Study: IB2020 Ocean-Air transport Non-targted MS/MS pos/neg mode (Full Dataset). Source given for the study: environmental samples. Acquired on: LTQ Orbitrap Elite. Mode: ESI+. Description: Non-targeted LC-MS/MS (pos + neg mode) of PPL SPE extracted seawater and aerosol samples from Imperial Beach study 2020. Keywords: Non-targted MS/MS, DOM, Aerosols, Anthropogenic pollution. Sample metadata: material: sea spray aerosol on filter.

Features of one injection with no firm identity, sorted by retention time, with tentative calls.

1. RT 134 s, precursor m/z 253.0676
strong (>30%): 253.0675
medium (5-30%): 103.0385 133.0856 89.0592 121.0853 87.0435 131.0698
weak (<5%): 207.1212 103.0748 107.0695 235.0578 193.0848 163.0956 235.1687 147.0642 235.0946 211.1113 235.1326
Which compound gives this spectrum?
C10H14NaO6+; most likely C10H14O6 as [M+Na]+. No structure assigned. Estimated probability 0.83.
Peak formulas, by exact mass: 253.0675: C10H14NaO6+ (precursor); 147.0642: C6H11O4+ loss of C4H3NaO2; 133.0856: C6H13O3+ loss of C4HNaO3; 131.0698: C6H11O3+ loss of C4H3NaO3; 107.0695: C4H11O3+ loss of C6H3NaO3; 103.0748: C5H11O2+ loss of C5H3NaO4; 103.0385: C4H7O3+ loss of C6H7NaO3; 89.0592: C4H9O2+ loss of C6H5NaO4; 87.0435: C4H7O2+ loss of C6H7NaO4

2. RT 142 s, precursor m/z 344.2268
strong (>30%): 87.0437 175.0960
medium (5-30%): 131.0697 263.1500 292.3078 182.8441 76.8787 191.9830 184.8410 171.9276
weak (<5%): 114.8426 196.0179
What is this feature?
[M+NH4]+ of C14H30O8; best candidate, uncertain: heptaethylene glycol, OCCOCCOCCOCCOCCOCCOCCO. Estimated probability 0.65.
Peak formulas, by exact mass: 175.0960: C8H15O4+ loss of C6H19NO4; 131.0697: C6H11O3+; 87.0437: C4H7O2+
Chance of each structure for C14H30O8 [M+NH4]+: heptaethylene glycol, OCCOCCOCCOCCOCCOCCOCCO, p=0.65; other, p=0.35

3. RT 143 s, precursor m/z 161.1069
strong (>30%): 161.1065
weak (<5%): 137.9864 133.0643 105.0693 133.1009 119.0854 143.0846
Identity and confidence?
Ion formula probably C10H13N2+.

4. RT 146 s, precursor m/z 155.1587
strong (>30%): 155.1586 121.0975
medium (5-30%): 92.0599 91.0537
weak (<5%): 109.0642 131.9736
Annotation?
Formula: undetermined. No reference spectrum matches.

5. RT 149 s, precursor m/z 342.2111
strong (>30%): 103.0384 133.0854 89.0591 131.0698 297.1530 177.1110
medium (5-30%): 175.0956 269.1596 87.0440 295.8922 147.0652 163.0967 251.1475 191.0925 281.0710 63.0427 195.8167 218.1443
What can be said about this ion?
Tentatively CCOC(=O)COCCOCCOCCOCCOCCO or a related isomer (C14H28O8, [M+NH4]+). Estimated probability 0.51.
Peak formulas, by exact mass: 297.1530: C12H25O8+ loss of C2H7N; 251.1475: C11H23O6+ loss of C3H9NO2; 177.1110: C8H17O4+ loss of C6H15NO4; 175.0956: C8H15O4+ loss of C6H17NO4; 163.0967: C7H15O4+ loss of C7H17NO4; 147.0652: C6H11O4+ loss of C8H21NO4; 133.0854: C6H13O3+; 131.0698: C6H11O3+; 103.0384: C4H7O3+; 89.0591: C4H9O2+; 87.0440: C4H7O2+
Chance of each structure for C14H28O8 [M+NH4]+: CCOC(=O)COCCOCCOCCOCCOCCO, p=0.42; other, p=0.58

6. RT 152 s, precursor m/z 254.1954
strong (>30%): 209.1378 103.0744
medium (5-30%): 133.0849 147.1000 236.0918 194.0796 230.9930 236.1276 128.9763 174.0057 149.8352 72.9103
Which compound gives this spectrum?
C11H28NO5+; most likely C11H24O5 as [M+NH4]+. No structure assigned. Estimated probability 0.78.
Peak formulas, by exact mass: 209.1378: C9H21O5+ loss of C2H7N; 133.0849: C6H13O3+ loss of C5H15NO2; 103.0744: C5H11O2+ loss of C6H17NO3
Chance of each structure for C11H24O5 [M+NH4]+: 1-[2-[2-(2-ethoxyethoxy)ethoxy]ethoxy]-2-methoxyethane, CCOCCOCCOCCOCCOC, p=0.15; other, p=0.85

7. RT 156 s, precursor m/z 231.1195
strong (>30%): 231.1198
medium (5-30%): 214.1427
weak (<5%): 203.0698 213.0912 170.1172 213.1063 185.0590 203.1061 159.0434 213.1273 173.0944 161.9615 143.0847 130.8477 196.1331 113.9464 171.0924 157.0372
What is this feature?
Ion formula C9H20NaO5+; adduct and structure open. Another ion of the same compound would help confirm this.

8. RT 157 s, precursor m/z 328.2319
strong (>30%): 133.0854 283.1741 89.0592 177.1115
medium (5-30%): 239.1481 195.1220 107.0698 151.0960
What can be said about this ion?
[M+NH4]+ of C14H30O7; best candidate, uncertain: CCOCCOCCOCCOCCOCCOCCO. Estimated probability 0.63.
Peak formulas, by exact mass: 283.1741: C12H27O7+ loss of C2H7N; 239.1481: C10H23O6+ loss of C4H11NO; 195.1220: C8H19O5+ loss of C6H15NO2; 177.1115: C8H17O4+ loss of C6H17NO3; 151.0960: C6H15O4+ loss of C8H19NO3; 133.0854: C6H13O3+ loss of C8H21NO4; 107.0698: C4H11O3+; 89.0592: C4H9O2+
Chance of each structure for C14H30O7 [M+NH4]+: CCOCCOCCOCCOCCOCCOCCO, p=0.63; other, p=0.37

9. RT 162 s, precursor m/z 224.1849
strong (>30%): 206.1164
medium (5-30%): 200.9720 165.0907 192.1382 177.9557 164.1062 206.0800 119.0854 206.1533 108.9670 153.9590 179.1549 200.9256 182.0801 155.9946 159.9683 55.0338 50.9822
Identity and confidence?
Formula: undetermined. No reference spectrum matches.

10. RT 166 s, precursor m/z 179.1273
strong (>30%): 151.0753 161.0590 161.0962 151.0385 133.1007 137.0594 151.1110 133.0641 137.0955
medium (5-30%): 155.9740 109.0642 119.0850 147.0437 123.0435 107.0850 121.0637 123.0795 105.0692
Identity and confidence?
Ion formula C8H19O4+; adduct and structure open.

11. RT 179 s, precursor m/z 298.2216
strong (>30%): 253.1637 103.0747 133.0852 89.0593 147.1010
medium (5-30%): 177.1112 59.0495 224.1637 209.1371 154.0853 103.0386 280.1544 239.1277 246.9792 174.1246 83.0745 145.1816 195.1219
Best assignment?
Ion formula probably C13H32NO6+. Estimated probability 0.57.
Peak formulas, by exact mass: 253.1637: C11H25O6+ loss of C2H7N; 209.1371: C9H21O5+ loss of C4H11NO; 195.1219: C8H19O5+ loss of C5H13NO; 154.0853: C8H12NO2+ loss of C5H20O4; 147.1010: C7H15O3+ loss of C6H17NO3; 133.0852: C6H13O3+ loss of C7H19NO3; 103.0747: C5H11O2+ loss of C8H21NO4; 103.0386: C4H7O3+ loss of C9H25NO3; 89.0593: C4H9O2+; 59.0495: C3H7O+

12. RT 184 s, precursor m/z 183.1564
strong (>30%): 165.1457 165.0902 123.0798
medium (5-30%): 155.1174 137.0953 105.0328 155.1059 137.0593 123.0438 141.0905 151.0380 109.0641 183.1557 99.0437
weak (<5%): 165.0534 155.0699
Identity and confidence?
Mass differences fit H2O to 165.1457. Formula: undetermined. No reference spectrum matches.

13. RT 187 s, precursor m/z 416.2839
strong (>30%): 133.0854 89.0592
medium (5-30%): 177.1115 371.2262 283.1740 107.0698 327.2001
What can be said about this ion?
C18H42NO9+; most likely C18H38O9 as [M+NH4]+. No structure assigned. Class: Organooxygen compounds. Estimated probability 0.84.
Peak formulas, by exact mass: 371.2262: C16H35O9+ loss of C2H7N; 327.2001: C14H31O8+ loss of C4H11NO; 283.1740: C12H27O7+ loss of C6H15NO2; 177.1115: C8H17O4+; 133.0854: C6H13O3+; 107.0698: C4H11O3+; 89.0592: C4H9O2+
Chance of each structure for C18H38O9 [M+NH4]+: 3,6,9,12,15,18,21,24-octaoxahexacosan-1-ol, CCOCCOCCOCCOCCOCCOCCOCCOCCO, p=0.41; other, p=0.59

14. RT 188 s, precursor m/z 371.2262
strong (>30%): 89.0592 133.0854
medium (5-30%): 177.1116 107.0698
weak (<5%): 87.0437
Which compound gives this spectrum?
[M+H]+ of C16H34O9; best candidate, uncertain: Octaethylene glycol, OCCOCCOCCOCCOCCOCCOCCOCCO. Class: Organooxygen compounds. Estimated probability 0.57.
Peak formulas, by exact mass: 177.1116: C8H17O4+ loss of C8H18O5; 133.0854: C6H13O3+; 107.0698: C4H11O3+; 89.0592: C4H9O2+; 87.0437: C4H7O2+
Chance of each structure for C16H34O9 [M+H]+: Octaethylene glycol, OCCOCCOCCOCCOCCOCCOCCOCCO, p=0.57; other, p=0.43

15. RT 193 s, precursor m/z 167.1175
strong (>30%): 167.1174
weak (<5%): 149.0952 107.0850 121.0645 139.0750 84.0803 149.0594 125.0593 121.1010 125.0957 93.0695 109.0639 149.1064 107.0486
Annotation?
C9H15N2O+; most likely C9H14N2O as [M+H]+. No structure assigned. Estimated probability 0.86.
Peak formulas, by exact mass: 167.1174: C9H15N2O+ (precursor); 149.1064: C9H13N2+ loss of H2O; 125.0957: C8H13O+ loss of CH2N2; 121.0645: C8H9O+ loss of CH6N2; 109.0639: C7H9O+ loss of C2H6N2; 107.0850: C8H11+ loss of CH4N2O; 107.0486: C7H7O+ loss of C2H8N2; 93.0695: C7H9+ loss of C2H6N2O; 84.0803: C5H10N+ loss of C4H5NO

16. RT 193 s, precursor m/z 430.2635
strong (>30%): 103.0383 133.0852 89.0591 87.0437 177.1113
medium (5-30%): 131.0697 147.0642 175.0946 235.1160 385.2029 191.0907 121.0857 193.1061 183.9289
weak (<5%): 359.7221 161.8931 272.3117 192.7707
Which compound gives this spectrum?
[M+NH4]+ of C18H36O10; best candidate, uncertain: CCOC(=O)COCCOCCOCCOCCOCCOCCOCCO. Class: Carboxylic acids and derivatives. Estimated probability 0.68.
Peak formulas, by exact mass: 235.1160: C10H19O6+ loss of C8H21NO4; 193.1061: C8H17O5+; 191.0907: C8H15O5+; 177.1113: C8H17O4+; 147.0642: C6H11O4+; 133.0852: C6H13O3+; 131.0697: C6H11O3+; 121.0857: C5H13O3+; 103.0383: C4H7O3+; 89.0591: C4H9O2+; 87.0437: C4H7O2+
Chance of each structure for C18H36O10 [M+NH4]+: CCOC(=O)COCCOCCOCCOCCOCCOCCOCCO, p=0.68; COC(=O)CCOCCOCCOCCOCCOCCOCCOCCO, p=0.05; other, p=0.27

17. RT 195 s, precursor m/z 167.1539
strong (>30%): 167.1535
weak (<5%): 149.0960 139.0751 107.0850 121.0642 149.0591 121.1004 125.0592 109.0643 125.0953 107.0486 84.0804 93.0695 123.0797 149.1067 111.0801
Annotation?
Ion formula C10H19N2+; adduct and structure open. A better scan would help confirm this.

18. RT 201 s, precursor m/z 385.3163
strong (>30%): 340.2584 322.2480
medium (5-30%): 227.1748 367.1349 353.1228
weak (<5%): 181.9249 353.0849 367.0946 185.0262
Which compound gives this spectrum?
Mass differences fit C2H7N to 340.2584. Formula candidates: C20H41N4O3+ 0.23. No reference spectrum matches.

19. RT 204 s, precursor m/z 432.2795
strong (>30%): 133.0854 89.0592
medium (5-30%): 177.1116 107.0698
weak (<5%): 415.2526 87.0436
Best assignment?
Likely Nonaethylene glycol, OCCOCCOCCOCCOCCOCCOCCOCCOCCO (C18H38O10, [M+NH4]+). Estimated probability 0.88.
Peak formulas, by exact mass: 415.2526: C18H39O10+ loss of NH3; 177.1116: C8H17O4+ (piece *CCOCCOCCOCCO); 133.0854: C6H13O3+ (piece *CCOCCOCCO); 107.0698: C4H11O3+ (piece *OCCOCCO); 89.0592: C4H9O2+ (piece *CCOCCO); 87.0436: C4H7O2+
Chance of each structure for C18H38O10 [M+NH4]+: Nonaethylene glycol, OCCOCCOCCOCCOCCOCCOCCOCCOCCO, p=0.88; other, p=0.12

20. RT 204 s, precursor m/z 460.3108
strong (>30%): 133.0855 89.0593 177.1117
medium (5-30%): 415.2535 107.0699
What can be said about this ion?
[M+NH4]+ of C20H42O10; best candidate, uncertain: PEG-10EO, CCOCCOCCOCCOCCOCCOCCOCCOCCOCCO. Class: Organooxygen compounds. Estimated probability 0.54.
Peak formulas, by exact mass: 177.1117: C8H17O4+; 133.0855: C6H13O3+; 107.0699: C4H11O3+; 89.0593: C4H9O2+
Chance of each structure for C20H42O10 [M+NH4]+: PEG-10EO, CCOCCOCCOCCOCCOCCOCCOCCOCCOCCO, p=0.54; other, p=0.46

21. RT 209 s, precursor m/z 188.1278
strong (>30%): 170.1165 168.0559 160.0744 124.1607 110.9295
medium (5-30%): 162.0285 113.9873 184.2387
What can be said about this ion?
Ion formula probably C9H18NO3+.

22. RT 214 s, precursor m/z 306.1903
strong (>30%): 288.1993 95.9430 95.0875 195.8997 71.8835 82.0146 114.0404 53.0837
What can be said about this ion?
Ion formula probably C14H28NO6+. A better scan would help confirm this.

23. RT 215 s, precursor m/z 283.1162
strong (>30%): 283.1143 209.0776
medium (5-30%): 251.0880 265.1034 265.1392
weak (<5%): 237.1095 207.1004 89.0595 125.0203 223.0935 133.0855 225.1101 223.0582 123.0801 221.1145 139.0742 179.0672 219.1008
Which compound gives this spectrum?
Low-mass fragments fit 133.0855 C6H13O3+, 123.0801 C8H11O+, 89.0595 C4H9O2+. Formula: undetermined. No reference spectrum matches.

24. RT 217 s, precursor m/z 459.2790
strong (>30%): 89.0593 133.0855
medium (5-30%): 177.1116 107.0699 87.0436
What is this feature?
Likely decaethylene glycol, OCCOCCOCCOCCOCCOCCOCCOCCOCCOCCO (C20H42O11, [M+H]+). Estimated probability 0.72.
Peak formulas, by exact mass: 177.1116: C8H17O4+ (piece *CCOCCOCCOCCO); 133.0855: C6H13O3+ (piece *CCOCCOCCO); 107.0699: C4H11O3+ (piece *OCCOCCO); 89.0593: C4H9O2+ (piece *CCOCCO); 87.0436: C4H7O2+
Chance of each structure for C20H42O11 [M+H]+: decaethylene glycol, OCCOCCOCCOCCOCCOCCOCCOCCOCCOCCO, p=0.72; other, p=0.28

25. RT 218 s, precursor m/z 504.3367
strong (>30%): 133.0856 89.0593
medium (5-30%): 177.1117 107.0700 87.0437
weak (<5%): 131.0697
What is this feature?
[M+NH4]+ of C22H46O11; best candidate, uncertain: CCOCCOCCOCCOCCOCCOCCOCCOCCOCCOCCO. Estimated probability 0.64.
Peak formulas, by exact mass: 177.1117: C8H17O4+; 133.0856: C6H13O3+; 131.0697: C6H11O3+; 107.0700: C4H11O3+; 89.0593: C4H9O2+; 87.0437: C4H7O2+
Chance of each structure for C22H46O11 [M+NH4]+: CCOCCOCCOCCOCCOCCOCCOCCOCCOCCOCCO, p=0.64; OCCOCCOCCOCCOCCCCOCCOCCOCCOCCOCCO, p=0.03; other, p=0.33
